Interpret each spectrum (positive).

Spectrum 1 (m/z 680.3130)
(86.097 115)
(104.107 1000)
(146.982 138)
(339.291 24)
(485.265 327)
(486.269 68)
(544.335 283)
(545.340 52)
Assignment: By mass alone: 104.107 C5H14NO+, 86.097 C5H12N+. Formula: undetermined. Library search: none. Elutes at 6.5 min.

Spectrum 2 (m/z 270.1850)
(83.086 18) (C6H11+)
(95.086 33) (C7H11+)
(109.101 44) (C8H13+)
(135.003 192)
(140.068 17)
(192.138 36) (C12H18NO+ (loss of C6H6))
(193.146 198) (C12H19NO+•)
(228.138 140) (C15H18NO+ (loss of C3H6))
(241.146 36) (C16H19NO+•)
(270.185 1000) (C18H24NO+ (precursor))
Assignment: Tentative composition C18H24NO+. A better scan would help confirm this. Confidence 0.84. Elutes at 6.5 min.

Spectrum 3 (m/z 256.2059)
(132.081 56) (C9H10N+)
(135.117 40) (C10H15+)
(172.112 76) (C12H14N+ (loss of C6H12))
(186.128 67) (C13H16N+ (loss of C5H10))
(212.144 95) (C15H18N+ (loss of C3H8))
(214.159 535) (C15H20N+ (loss of C3H6))
(215.163 49)
(226.159 86) (C16H20N+ (loss of C2H6))
(254.190 125)
(256.206 1000) (C18H26N+ (precursor))
Assignment: Tentative composition C18H26N+. Confidence 0.69. Elutes at 6.5 min.
Possible structures for C18H25N [M+H]+ (probability): 3,5-diethyl-1-phenyl-2-propyl-2H-pyridine, CCCC1C(CC)=CC(CC)=CN1c1ccccc1 (0.47); something else (0.53)

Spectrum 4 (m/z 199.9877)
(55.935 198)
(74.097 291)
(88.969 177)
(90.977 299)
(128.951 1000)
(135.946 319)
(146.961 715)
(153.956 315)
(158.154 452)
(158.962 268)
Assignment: Likely inorganic or metal-containing ion. Confidence 0.80. Elutes at 6.5 min.

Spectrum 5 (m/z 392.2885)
(57.070 57) (C4H9+)
(71.086 153) (C5H11+)
(90.977 282)
(136.049 64) (C4H7N3NaO+)
(149.024 1000) (C8H5O3+)
(150.027 117)
(167.034 60)
(282.907 68)
(374.277 286) (C20H37N3NaO2+ (loss of H2O))
(392.288 54) (C20H39N3NaO3+ (precursor))
Assignment: Ion C20H39N3NaO3+, likely [M+Na]+ of C20H39N3O3; structure open. A better scan would help confirm this. Confidence 0.90. Elutes at 6.5 min.

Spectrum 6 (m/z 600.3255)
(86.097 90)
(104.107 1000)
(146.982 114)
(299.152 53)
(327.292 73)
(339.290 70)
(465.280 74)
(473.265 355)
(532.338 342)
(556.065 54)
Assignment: By mass alone: 104.107 C5H14NO+, 86.097 C5H12N+. Formula: undetermined. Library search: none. Elutes at 6.5 min.

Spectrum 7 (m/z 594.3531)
(86.097 119) (C5H12N+)
(104.107 1000) (C5H14NO+)
(146.982 128) (C2H5NaO4P+)
(198.967 26)
(429.191 28)
(535.280 207) (C27H45NaO7P+ (loss of C3H9N))
(536.283 31)
(594.353 34) (C30H54NNaO7P+ (precursor))
Assignment: A weak lead: LPC 22:4, C30H54NO7P, [M+Na]+. Confidence 0.62. Elutes at 6.5 min.

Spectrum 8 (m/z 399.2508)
(55.055 307) (C4H7+)
(57.070 805) (C4H9+ from *CCCC)
(59.050 73) (C3H7O+)
(83.086 365) (C6H11+)
(98.984 174) (H4O4P+)
(101.096 503) (C6H13O+ from *CCOCCCC)
(143.011 186) (C2H8O5P+)
(199.073 1000) (C6H16O5P+)
(299.161 355) (C12H28O6P+ from *OP(=O)(OCCOCCCC)OCCOCCCC)
(399.252 104) (C18H40O7P+ (precursor))
Assignment: Likely Tri(butoxyethyl)phosphate, CCCCOCCOP(=O)(OCCOCCCC)OCCOCCCC (C18H39O7P, [M+H]+). Class: Organic phosphoric acids and derivatives. Confidence 0.86. Elutes at 6.6 min.
Possible structures for C18H39O7P [M+H]+ (probability): Tri(butoxyethyl)phosphate, CCCCOCCOP(=O)(OCCOCCCC)OCCOCCCC (0.86); something else (0.14)

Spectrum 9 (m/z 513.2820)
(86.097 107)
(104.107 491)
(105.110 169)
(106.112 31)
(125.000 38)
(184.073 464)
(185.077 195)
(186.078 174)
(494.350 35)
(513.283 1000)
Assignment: By mass alone: 104.107 C5H14NO+, 86.097 C5H12N+. Formula: undetermined. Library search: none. Elutes at 6.6 min.

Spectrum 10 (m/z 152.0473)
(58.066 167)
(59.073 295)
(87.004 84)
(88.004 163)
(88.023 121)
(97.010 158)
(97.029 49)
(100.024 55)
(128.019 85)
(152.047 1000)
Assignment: By mass alone: 97.029 C5H5O2+, 58.066 C3H8N+. Formula: undetermined. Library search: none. Elutes at 6.6 min.

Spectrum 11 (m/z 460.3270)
(67.055 572) (C5H7+)
(69.034 480) (C4H5O+)
(81.034 569) (C5H5O+)
(81.070 1000) (C6H9+)
(85.029 388) (C4H5O2+)
(95.086 860) (C7H11+)
(97.028 536) (C5H5O2+)
(109.028 481) (C6H5O2+)
(109.101 518) (C8H13+)
(121.101 396) (C9H13+)
Assignment: A weak lead: FA 18:2 ester of glucose, C24H42O7, [M+NH4]+. Confidence 0.51. Elutes at 6.6 min.

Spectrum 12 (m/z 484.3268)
(67.055 750) (C5H7+)
(81.070 894) (C6H9+)
(91.054 874) (C7H7+)
(93.070 722) (C7H9+)
(95.085 730) (C7H11+)
(105.070 716) (C8H9+)
(119.085 1000) (C9H11+)
(131.086 856) (C10H11+)
(133.101 802) (C10H13+)
(203.180 712) (C15H23+)
Assignment: Tentative composition C26H46NO7+. Confidence 0.87. Elutes at 6.6 min.

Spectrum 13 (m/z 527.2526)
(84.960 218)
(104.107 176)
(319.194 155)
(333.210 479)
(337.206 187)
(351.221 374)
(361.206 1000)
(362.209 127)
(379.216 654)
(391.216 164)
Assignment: Neutral losses: C6H8O6 to 351.221. By mass alone: 104.107 C5H14NO+. Formula: undetermined. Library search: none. Elutes at 6.6 min.

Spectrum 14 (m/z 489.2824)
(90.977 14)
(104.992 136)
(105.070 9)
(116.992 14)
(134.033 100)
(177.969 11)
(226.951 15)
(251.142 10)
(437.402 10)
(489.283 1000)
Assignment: Composition C26H42NaO7+; not identified further. Another ion of the same compound would help confirm this. Elutes at 6.6 min.

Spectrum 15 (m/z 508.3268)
(81.070 92) (C6H9+)
(86.097 126) (C5H12N+)
(91.054 98) (C7H7+)
(93.070 118) (C7H9+)
(95.086 93) (C7H11+)
(104.107 1000) (C5H14NO+)
(105.070 91) (C8H9+)
(119.086 98) (C9H11+)
(131.086 114) (C10H11+)
(184.074 149) (C9H12O4+•)
Assignment: Tentative composition C28H46NO7+. A better scan would help confirm this. Confidence 0.87. Elutes at 6.7 min.

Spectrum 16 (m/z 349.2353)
(60.056 305)
(61.059 9)
(90.977 20)
(179.144 15) (C12H19O+)
(209.116 37) (C10H18NaO3+)
(295.780 11)
(349.235 1000) (C19H34NaO4+ (precursor))
Assignment: Ion C19H34NaO4+, likely [M+Na]+ of C19H34O4; structure open. Another ion of the same compound would help confirm this. Confidence 0.83. Elutes at 6.7 min.

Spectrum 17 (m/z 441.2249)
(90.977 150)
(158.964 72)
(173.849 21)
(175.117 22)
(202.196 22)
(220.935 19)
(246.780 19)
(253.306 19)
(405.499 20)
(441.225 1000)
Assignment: Tentative composition C24H34NaO6+. A better scan would help confirm this. Elutes at 6.7 min.

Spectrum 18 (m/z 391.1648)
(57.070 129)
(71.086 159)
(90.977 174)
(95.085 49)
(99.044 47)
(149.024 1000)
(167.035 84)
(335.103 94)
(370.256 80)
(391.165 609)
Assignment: By mass alone: 71.086 C5H11+, 57.070 C4H9+. Candidate ion formulas, none certain: C23H23N2O4+ (73% of fragment height). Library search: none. Elutes at 6.7 min.

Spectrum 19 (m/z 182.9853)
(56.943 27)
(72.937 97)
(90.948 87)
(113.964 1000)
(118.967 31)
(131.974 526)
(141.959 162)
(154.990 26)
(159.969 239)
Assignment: Likely inorganic or metal-containing ion. Confidence 0.80. Elutes at 6.7 min.

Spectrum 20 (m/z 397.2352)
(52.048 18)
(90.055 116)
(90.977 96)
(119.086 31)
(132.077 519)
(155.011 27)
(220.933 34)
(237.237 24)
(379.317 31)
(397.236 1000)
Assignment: Tentative composition C23H34NaO4+. Another ion of the same compound would help confirm this. Elutes at 6.7 min.

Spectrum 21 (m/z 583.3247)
(57.070 146) (C4H9+)
(71.086 157) (C5H11+)
(81.070 92) (C6H9+)
(85.101 75) (C6H13+)
(95.086 149) (C7H11+)
(97.101 92) (C7H13+)
(98.984 260) (H4O4P+)
(155.011 1000) (C3H8O5P+)
(341.306 588) (C21H41O3+)
(342.309 70)
Assignment: Likely the lipid LPI 18:0 (C27H53O12P, [M+H-H2O]+). Confidence 0.84. Elutes at 6.7 min.

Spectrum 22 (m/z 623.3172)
(57.070 162) (C4H9+)
(71.086 146) (C5H11+)
(176.992 279) (C3H7NaO5P+)
(203.053 227) (C6H12NaO6+)
(265.008 506) (C6H11NaO8P+)
(283.019 1000) (C6H13NaO9P+)
(341.306 797) (C21H41O3+)
(443.254 826) (C21H41NaO6P+)
(461.264 122) (C21H43NaO7P+)
(623.318 704) (C27H53NaO12P+ (precursor))
Assignment: Likely the lipid LPI 18:0 (C27H53O12P, [M+Na]+). Confidence 0.76. Elutes at 6.7 min.

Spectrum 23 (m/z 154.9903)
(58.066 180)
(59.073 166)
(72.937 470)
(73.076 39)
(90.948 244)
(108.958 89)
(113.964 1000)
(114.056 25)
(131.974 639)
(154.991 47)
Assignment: Likely inorganic or metal-containing ion. Confidence 0.80. Elutes at 6.8 min.

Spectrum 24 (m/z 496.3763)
(60.081 46) (C3H10N+)
(86.097 148) (C5H12N+)
(104.107 1000) (C5H14NO+)
(105.110 27)
(125.000 58) (C2H6O4P+)
(184.074 540) (C5H15NO4P+)
(478.328 26)
(496.374 72) (C25H55NO6P+ (precursor))
Assignment: Likely the lipid LPC O-17:0 (C25H54NO6P, [M+H]+). Confidence 0.80. Elutes at 6.8 min.

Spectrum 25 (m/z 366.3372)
(55.055 79) (C4H7+)
(67.055 265) (C5H7+)
(69.070 165) (C5H9+)
(81.070 403) (C6H9+)
(83.086 100) (C6H11+)
(95.086 365) (C7H11+)
(109.101 163) (C8H13+)
(307.263 1000) (C20H35O2+ (loss of C3H9N))
(308.266 124)
(366.337 763) (C23H44NO2+ (precursor))
Assignment: A weak lead: FA 18:2 ester of choline, C23H44NO2, [M]+. Confidence 0.65. Elutes at 6.8 min.

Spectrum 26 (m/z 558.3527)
(86.097 148) (C5H12N+)
(104.107 1000) (C5H14NO+)
(146.982 183) (C2H5NaO4P+)
(353.306 50) (C22H41O3+)
(499.280 342) (C24H45NaO7P+ (loss of C3H9N))
(500.286 59)
(558.356 71) (C27H54NNaO7P+ (precursor))
Assignment: A weak lead: LPC 19:1, C27H54NO7P, [M+Na]+. Confidence 0.51. Elutes at 6.8 min.

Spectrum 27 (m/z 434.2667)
(67.055 157) (C5H7+)
(81.070 278) (C6H9+)
(95.086 313) (C7H11+)
(98.984 262) (H4O4P+)
(109.101 183) (C8H13+)
(121.101 94) (C9H13+)
(123.117 111) (C9H15+)
(155.011 1000) (C3H8O5P+)
(245.227 214) (C18H29+)
(263.237 477) (C18H31O+)
Assignment: Tentative composition C21H41NO6P+. Confidence 0.53. Elutes at 6.8 min.
Possible structures for C21H37O6P [M+NH4]+ (probability): CPA(18:2(9Z,12Z)/0:0), CCCCCC=CCC=CCCCCCCCC(=O)OCC1COP(=O)(O)O1 (0.44); something else (0.56)

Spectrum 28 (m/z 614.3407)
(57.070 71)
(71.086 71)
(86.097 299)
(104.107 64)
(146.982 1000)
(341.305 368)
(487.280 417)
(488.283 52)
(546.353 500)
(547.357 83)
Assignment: By mass alone: 104.107 C5H14NO+, 86.097 C5H12N+, 71.086 C5H11+, 57.070 C4H9+. Formula: undetermined. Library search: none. Elutes at 6.8 min.

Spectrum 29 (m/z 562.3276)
(57.070 25)
(71.073 39)
(86.097 887) (C5H12N+)
(104.107 238) (C5H14NO+)
(162.956 1000) (C2H5KO4P+)
(341.307 119)
(485.303 65)
(503.252 641) (C23H45KO7P+ (loss of C3H9N))
(504.256 59)
(562.328 281) (C26H54KNO7P+ (precursor))
Assignment: Likely the lipid LPC 18:0 (C26H54NO7P, [M+K]+). Confidence 0.78. Elutes at 6.8 min.

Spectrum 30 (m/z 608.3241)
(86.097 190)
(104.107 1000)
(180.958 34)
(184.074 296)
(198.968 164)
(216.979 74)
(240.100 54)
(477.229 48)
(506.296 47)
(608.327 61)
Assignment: By mass alone: 104.107 C5H14NO+, 86.097 C5H12N+. Formula: undetermined. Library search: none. Elutes at 6.8 min.

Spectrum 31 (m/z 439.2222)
(91.925 6)
(176.993 270) (C3H7NaO5P+)
(197.210 7)
(381.178 6)
(434.260 7)
(439.223 1000) (C21H37NaO6P+ (precursor))
Assignment: Tentative composition C21H37NaO6P+. Confidence 0.57. Elutes at 6.8 min.
Possible structures for C21H37O6P [M+Na]+ (probability): CPA(18:2(9Z,12Z)/0:0), CCCCCC=CCC=CCCCCCCCC(=O)OCC1COP(=O)(O)O1 (0.22); something else (0.78)

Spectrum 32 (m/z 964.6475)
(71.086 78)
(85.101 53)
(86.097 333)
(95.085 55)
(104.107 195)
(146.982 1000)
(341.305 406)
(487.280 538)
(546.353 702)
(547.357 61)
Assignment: Tentative composition C46H97N2O14P2+. The selected precursor is its M+1 isotope peak. Confidence 0.79. Elutes at 6.8 min.

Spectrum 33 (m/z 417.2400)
(67.055 148) (C5H7+)
(81.070 287) (C6H9+)
(95.086 323) (C7H11+)
(98.984 265) (H4O4P+)
(109.101 218) (C8H13+)
(121.101 95) (C9H13+)
(123.117 117) (C9H15+)
(155.011 1000) (C3H8O5P+)
(245.226 179) (C18H29+)
(263.237 480) (C18H31O+)
Assignment: Tentative composition C21H38O6P+. Confidence 0.64. Elutes at 6.8 min.
Possible structures for C21H37O6P [M+H]+ (probability): CPA(18:2(9Z,12Z)/0:0), CCCCCC=CCC=CCCCCCCCC(=O)OCC1COP(=O)(O)O1 (0.43); something else (0.57)

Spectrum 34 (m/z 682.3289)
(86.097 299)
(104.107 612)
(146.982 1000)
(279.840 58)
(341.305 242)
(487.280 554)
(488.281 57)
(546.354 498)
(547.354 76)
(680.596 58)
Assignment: By mass alone: 104.107 C5H14NO+, 86.097 C5H12N+. Formula: undetermined. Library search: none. Elutes at 6.8 min.
